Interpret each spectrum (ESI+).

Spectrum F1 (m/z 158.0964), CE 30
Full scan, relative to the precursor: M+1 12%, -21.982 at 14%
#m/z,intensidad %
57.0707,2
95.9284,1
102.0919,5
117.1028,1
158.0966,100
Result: Tentative composition C11H12N+. This scan alone may not settle the call. It comes off at 591 s.

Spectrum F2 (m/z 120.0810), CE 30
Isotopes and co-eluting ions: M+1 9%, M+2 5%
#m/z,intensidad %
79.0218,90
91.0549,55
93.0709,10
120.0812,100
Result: Ion formula C8H10N+; adduct and structure open. This scan alone may not settle the call. It comes off at 592 s.

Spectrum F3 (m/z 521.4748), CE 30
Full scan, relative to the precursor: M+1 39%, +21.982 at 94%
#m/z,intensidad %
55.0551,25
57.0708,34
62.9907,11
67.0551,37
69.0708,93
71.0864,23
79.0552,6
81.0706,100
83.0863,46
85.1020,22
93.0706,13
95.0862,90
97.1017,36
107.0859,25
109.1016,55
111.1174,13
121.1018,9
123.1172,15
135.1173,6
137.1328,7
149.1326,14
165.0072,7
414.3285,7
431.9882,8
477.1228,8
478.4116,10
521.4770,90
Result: Candidate ion formulas, none certain: C34H65OS+ (94% of fragment height). Fragments with one fitting formula: 149.1326 C11H17+, 137.1328 C10H17+, 135.1173 C10H15+, 123.1172 C9H15+, 121.1018 C9H13+, 111.1174 C8H15+, 109.1016 C8H13+, 107.0859 C8H11+, 97.1017 C7H13+, 95.0862 C7H11+, 93.0706 C7H9+, 85.1020 C6H13+, 83.0863 C6H11+, 81.0706 C6H9+, 79.0552 C6H7+, 71.0864 C5H11+, 69.0708 C5H9+, 67.0551 C5H7+, 57.0708 C4H9+, 55.0551 C4H7+. It comes off at 590 s.

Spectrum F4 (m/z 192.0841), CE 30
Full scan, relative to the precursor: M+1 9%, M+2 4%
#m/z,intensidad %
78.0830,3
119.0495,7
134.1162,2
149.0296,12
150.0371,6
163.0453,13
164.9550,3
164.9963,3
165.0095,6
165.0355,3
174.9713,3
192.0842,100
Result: Tentative composition C11H14NS+. This spectrum alone may not be enough to confirm it. It comes off at 597 s.
Peak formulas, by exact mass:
- m/z 149.0296 C8H7NS+•
- m/z 150.0371 C8H8NS+ (C3H6 lost)
- m/z 163.0453 C9H9NS+•
- m/z 192.0842 precursor

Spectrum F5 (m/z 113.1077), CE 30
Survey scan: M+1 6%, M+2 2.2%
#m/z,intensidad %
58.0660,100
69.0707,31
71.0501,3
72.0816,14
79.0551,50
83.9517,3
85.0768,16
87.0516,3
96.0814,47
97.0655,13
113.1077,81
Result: C6H13N2+; most likely C6H12N2 as [M+H]+. No structure assigned. It comes off at 593 s.
Peak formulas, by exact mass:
- m/z 58.0660 C3H8N+ (C3H5N lost)
- m/z 69.0707 C5H9+ (CH4N2 lost)
- m/z 72.0816 C4H10N+ (C2H3N lost)
- m/z 85.0768 C4H9N2+ (C2H4 lost)
- m/z 96.0814 C6H10N+ (NH3 lost)
- m/z 113.1077 precursor

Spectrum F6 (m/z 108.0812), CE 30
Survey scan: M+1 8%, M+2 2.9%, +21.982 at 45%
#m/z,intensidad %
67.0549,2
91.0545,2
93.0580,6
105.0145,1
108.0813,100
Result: C7H10N+; most likely C7H9N as [M+H]+. No structure assigned. Likely class: Benzene and substituted derivatives. It comes off at 595 s.
Ranked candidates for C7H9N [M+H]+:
- 47% o-Toluidine, Cc1ccccc1N
- 6% 4-Methylaniline, Cc1ccc(N)cc1
- 47% other
Peak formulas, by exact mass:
- m/z 67.0549 C5H7+ (C2H3N lost)
- m/z 91.0545 C7H7+ (NH3 lost)
- m/z 93.0580 C6H7N+•
- m/z 108.0813 precursor

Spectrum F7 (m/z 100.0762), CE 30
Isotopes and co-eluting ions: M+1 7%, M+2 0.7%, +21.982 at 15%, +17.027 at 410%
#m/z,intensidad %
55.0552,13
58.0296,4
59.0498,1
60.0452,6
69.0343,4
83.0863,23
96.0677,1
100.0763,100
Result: Tentative composition C5H10NO+. It comes off at 593 s.
Ranked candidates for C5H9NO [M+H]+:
- 10% alpha-Valerolactam, CCCC1NC1=O
- 90% other
Peak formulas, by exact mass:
- m/z 55.0552 C4H7+ (CH3NO lost)
- m/z 58.0296 C2H4NO+ (C3H6 lost)
- m/z 60.0452 C2H6NO+ (C3H4 lost)
- m/z 69.0343 C4H5O+ (CH5N lost)
- m/z 100.0763 precursor

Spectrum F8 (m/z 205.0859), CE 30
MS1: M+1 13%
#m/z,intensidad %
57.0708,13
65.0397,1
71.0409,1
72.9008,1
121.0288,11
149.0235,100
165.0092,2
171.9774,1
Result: Likely Monobutyl phthalate, CCCCOC(=O)c1ccccc1C(=O)O or a close isomer (C12H14O4, [M+H-H2O]+). Likely class: Benzene and substituted derivatives. It comes off at 591 s.
Ranked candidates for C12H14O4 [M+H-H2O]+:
- 41% Monobutyl phthalate, CCCCOC(=O)c1ccccc1C(=O)O
- 59% other
Peak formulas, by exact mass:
- m/z 57.0708 C4H9+ (C8H4O3 lost)
- m/z 121.0288 C7H5O2+ (C5H8O lost)
- m/z 149.0235 C8H5O3+ (C4H8 lost)

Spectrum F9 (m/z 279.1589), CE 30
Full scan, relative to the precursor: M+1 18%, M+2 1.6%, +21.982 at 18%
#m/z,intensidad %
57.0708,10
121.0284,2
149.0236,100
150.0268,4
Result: [M+H]+ of C16H22O4; a weak lead is Dibutyl phthalate, CCCCOC(=O)c1ccccc1C(=O)OCCCC or something close to it. Likely class: Benzene and substituted derivatives. It comes off at 591 s.
Ranked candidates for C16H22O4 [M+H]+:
- 68% Dibutyl phthalate, CCCCOC(=O)c1ccccc1C(=O)OCCCC
- 9% Diisobutyl phthalate, CC(C)COC(=O)c1ccccc1C(=O)OCC(C)C
- 23% other
Peak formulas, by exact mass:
- m/z 57.0708 C4H9+
- m/z 149.0236 C8H5O3+ (C8H18O lost)

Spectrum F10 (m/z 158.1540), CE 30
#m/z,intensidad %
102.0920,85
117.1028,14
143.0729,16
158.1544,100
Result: C9H20NO+; most likely C9H19NO as [M+H]+. No structure assigned. The spectrum may be mixed. It comes off at 596 s.
Peak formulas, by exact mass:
- m/z 102.0920 C5H12NO+ (C4H8 lost)
- m/z 158.1544 precursor

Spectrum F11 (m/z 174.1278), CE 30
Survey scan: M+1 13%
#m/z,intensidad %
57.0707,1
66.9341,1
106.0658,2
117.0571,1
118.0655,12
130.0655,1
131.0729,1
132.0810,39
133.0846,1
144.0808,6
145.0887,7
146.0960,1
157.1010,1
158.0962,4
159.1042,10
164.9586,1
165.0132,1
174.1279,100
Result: Likely 2,2,4-Trimethyl-1,2-dihydroquinoline, CC1=CC(C)(C)Nc2ccccc21 (C12H15N, [M+H]+). Likely class: Quinolines and derivatives. It comes off at 596 s.
Ranked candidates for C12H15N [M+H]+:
- 87% 2,2,4-Trimethyl-1,2-dihydroquinoline, CC1=CC(C)(C)Nc2ccccc21
- 13% other
Peak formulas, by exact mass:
- m/z 118.0655 C8H8N+ (C4H8 lost)
- m/z 132.0810 C9H10N+ (C3H6 lost)
- m/z 144.0808 C10H10N+ (C2H6 lost)
- m/z 145.0887 C10H11N+•
- m/z 158.0962 C11H12N+ (CH4 lost)
- m/z 159.1042 C11H13N+•
- m/z 174.1279 precursor

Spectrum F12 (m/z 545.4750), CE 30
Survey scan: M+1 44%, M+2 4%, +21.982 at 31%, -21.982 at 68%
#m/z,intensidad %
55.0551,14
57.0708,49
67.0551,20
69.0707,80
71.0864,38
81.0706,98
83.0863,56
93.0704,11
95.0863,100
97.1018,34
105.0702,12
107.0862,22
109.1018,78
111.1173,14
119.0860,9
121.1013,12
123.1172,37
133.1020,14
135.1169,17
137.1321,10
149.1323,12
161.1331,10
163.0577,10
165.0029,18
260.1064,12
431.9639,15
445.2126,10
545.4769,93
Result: Candidate ion formulas, none certain: C36H65OS+ (90% of fragment height). Fragments with one fitting formula: 161.1331 C12H17+, 135.1169 C10H15+, 133.1020 C10H13+, 123.1172 C9H15+, 121.1013 C9H13+, 119.0860 C9H11+, 111.1173 C8H15+, 109.1018 C8H13+, 107.0862 C8H11+, 105.0702 C8H9+, 97.1018 C7H13+, 95.0863 C7H11+, 93.0704 C7H9+, 83.0863 C6H11+, 81.0706 C6H9+, 71.0864 C5H11+, 69.0707 C5H9+, 67.0551 C5H7+, 57.0708 C4H9+, 55.0551 C4H7+. It comes off at 596 s.

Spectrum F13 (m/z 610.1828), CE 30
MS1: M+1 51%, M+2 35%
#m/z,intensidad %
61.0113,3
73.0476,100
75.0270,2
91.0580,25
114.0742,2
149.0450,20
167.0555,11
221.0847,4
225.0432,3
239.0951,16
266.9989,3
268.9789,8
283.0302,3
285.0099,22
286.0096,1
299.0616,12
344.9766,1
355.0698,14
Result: Reads as siloxane background ion. It comes off at 595 s.

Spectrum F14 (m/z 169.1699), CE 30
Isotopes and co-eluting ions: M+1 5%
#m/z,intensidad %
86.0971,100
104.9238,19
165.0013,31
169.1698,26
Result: C10H21N2+; most likely C10H20N2 as [M+H]+. No structure assigned. It comes off at 592 s.
Ranked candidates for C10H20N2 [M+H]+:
- 33% 4-Piperidinopiperidine, C1CCN(C2CCNCC2)CC1
- 67% other
Peak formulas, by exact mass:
- m/z 86.0971 C5H12N+ (C5H9N lost)
- m/z 169.1698 precursor

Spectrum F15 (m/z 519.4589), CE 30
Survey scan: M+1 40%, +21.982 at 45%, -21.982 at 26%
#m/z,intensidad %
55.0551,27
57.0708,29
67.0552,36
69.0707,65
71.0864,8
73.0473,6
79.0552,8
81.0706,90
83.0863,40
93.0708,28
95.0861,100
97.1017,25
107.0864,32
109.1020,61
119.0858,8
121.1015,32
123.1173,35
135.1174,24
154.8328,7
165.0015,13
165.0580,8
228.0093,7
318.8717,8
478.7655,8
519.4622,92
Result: Candidate ion formulas, none certain: C34H63OS+ (86% of fragment height). Fragments with one fitting formula: 135.1174 C10H15+, 123.1173 C9H15+, 121.1015 C9H13+, 119.0858 C9H11+, 109.1020 C8H13+, 107.0864 C8H11+, 97.1017 C7H13+, 95.0861 C7H11+, 93.0708 C7H9+, 83.0863 C6H11+, 81.0706 C6H9+, 79.0552 C6H7+, 71.0864 C5H11+, 69.0707 C5H9+, 67.0552 C5H7+, 55.0551 C4H7+. It comes off at 590 s.

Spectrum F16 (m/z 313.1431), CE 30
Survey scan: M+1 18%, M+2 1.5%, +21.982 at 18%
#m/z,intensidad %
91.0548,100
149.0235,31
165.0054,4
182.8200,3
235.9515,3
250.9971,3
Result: [M+H]+ of C19H20O4; a weak lead is Benzyl butyl phthalate, CCCCOC(=O)c1ccccc1C(=O)OCc1ccccc1 or something close to it. Likely class: Benzene and substituted derivatives. It comes off at 590 s.
Ranked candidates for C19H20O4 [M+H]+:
- 64% Benzyl butyl phthalate, CCCCOC(=O)c1ccccc1C(=O)OCc1ccccc1
- 36% other
Peak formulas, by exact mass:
- m/z 91.0548 C7H7+
- m/z 149.0235 C8H5O3+ (C11H16O lost)

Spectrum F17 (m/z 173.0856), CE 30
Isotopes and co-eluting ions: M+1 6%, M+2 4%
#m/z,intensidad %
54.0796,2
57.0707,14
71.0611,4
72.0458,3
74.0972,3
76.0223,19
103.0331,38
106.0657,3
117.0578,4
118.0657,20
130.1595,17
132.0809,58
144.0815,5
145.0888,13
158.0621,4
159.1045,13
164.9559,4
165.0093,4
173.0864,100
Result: Tentative composition C6H13N4S+. It comes off at 592 s.

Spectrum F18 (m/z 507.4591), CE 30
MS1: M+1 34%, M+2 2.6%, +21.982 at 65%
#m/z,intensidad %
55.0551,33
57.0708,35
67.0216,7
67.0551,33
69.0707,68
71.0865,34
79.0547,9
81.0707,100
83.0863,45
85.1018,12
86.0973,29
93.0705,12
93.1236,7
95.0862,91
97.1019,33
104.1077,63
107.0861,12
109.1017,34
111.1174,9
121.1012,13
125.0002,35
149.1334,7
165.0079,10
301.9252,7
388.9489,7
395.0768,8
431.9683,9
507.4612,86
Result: Fragments with one fitting formula: 149.1334 C11H17+, 121.1012 C9H13+, 111.1174 C8H15+, 109.1017 C8H13+, 107.0861 C8H11+, 104.1077 C5H14NO+, 97.1019 C7H13+, 95.0862 C7H11+, 93.0705 C7H9+, 86.0973 C5H12N+, 85.1018 C6H13+, 83.0863 C6H11+, 81.0707 C6H9+, 79.0547 C6H7+, 71.0865 C5H11+, 69.0707 C5H9+, 67.0551 C5H7+, 57.0708 C4H9+, 55.0551 C4H7+. Often a marker: 104.1077 (choline), 86.0973 (leucine or isoleucine immonium); isomers are possible. It comes off at 594 s.

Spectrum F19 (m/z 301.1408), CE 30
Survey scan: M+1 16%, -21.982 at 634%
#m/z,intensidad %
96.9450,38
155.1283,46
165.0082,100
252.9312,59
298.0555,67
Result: Tentative composition C16H22NaO4+. This scan alone may not settle the call. Much of the strong signal is not assigned to this ion. It comes off at 597 s.

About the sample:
Species: Homo sapiens
Instrument: Thermo Q Exactive Orbitrap
Material: cultured cells
Method: positive mode, reversed phase
Strain: T24 bladder cancer cell line
Time: 24 h
Sample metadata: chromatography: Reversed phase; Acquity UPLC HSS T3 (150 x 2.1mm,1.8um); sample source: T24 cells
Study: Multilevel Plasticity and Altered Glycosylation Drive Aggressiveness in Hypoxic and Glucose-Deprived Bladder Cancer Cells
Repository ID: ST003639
